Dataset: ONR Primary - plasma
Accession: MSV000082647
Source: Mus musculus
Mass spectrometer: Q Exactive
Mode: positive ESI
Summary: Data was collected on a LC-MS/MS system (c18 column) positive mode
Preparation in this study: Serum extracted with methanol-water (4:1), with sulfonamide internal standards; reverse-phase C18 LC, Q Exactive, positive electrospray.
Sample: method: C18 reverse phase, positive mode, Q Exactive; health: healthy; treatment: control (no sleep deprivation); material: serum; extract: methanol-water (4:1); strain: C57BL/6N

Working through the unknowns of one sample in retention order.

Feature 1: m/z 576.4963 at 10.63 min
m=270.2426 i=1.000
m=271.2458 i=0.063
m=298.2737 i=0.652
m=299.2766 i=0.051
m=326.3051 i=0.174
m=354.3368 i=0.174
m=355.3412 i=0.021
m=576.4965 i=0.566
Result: Formula candidates: C36H66NO4+, score 0.36.

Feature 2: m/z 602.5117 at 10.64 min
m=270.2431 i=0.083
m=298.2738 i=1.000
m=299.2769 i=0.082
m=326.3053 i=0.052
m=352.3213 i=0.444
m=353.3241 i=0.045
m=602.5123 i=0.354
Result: Tentative composition C36H69NNaO4+. This ion alone may not settle the call. (p = 0.69).
Fragment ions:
602.5123 C36H69NNaO4+ (precursor)
352.3213 C22H42NO2+
326.3053 C20H40NO2+
298.2738 C18H36NO2+
270.2431 C16H32NO2+

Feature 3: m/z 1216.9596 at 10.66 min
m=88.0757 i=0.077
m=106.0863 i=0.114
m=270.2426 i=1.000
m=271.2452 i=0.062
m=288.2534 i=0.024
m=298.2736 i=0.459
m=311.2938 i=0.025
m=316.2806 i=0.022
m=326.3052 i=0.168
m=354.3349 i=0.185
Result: By mass alone: 106.0863 C4H12NO2+, 88.0757 C4H10NO+.

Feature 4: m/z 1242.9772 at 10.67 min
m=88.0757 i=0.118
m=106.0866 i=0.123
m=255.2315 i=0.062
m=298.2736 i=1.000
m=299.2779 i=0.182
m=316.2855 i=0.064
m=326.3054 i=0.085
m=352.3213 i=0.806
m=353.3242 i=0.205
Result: By mass alone: 106.0866 C4H12NO2+, 88.0757 C4H10NO+.

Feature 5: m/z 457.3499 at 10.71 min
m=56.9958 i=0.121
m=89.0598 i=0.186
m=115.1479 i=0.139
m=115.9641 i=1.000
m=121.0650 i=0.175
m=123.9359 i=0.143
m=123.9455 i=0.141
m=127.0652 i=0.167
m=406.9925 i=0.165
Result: By mass alone: 121.0650 C8H9O+, 115.1479 C8H19+, 89.0598 C4H9O2+.

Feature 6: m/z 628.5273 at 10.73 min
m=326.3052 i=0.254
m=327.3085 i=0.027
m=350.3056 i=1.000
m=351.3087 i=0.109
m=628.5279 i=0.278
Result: Tentative composition C38H71NNaO4+. This ion alone may not settle the call. (p = 0.83).
Fragment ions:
628.5279 C38H71NNaO4+ (precursor)
350.3056 C22H40NO2+
326.3052 C20H40NO2+

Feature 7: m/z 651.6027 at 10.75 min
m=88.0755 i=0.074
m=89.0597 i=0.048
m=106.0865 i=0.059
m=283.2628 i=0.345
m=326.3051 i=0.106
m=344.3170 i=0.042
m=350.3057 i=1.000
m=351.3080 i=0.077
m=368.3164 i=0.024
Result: Tentative composition C40H79N2O4+. (p = 0.84).
Fragment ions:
350.3057 C22H40NO2+
344.3170 C20H42NO3+
326.3051 C20H40NO2+
283.2628 C18H35O2+
106.0865 C4H12NO2+
88.0755 C4H10NO+

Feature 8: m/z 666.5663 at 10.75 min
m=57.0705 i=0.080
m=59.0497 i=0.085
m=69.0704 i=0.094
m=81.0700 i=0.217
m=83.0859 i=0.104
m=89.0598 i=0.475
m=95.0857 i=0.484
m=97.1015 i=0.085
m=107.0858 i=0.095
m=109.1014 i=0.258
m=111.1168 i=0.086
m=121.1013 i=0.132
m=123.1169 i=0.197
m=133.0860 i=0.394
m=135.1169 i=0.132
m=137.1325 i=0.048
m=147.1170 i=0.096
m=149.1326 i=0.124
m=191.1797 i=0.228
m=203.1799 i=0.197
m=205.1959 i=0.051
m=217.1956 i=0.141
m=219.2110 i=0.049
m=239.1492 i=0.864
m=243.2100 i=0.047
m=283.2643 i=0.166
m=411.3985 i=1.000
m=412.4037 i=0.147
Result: By mass alone: 149.1326 C11H17+, 147.1170 C11H15+, 135.1169 C10H15+, 123.1169 C9H15+, 121.1013 C9H13+, 111.1168 C8H15+, 109.1014 C8H13+, 107.0858 C8H11+, 97.1015 C7H13+, 95.0857 C7H11+, 89.0598 C4H9O2+, 83.0859 C6H11+, 81.0700 C6H9+, 69.0704 C5H9+, 59.0497 C3H7O+, 57.0705 C4H9+.
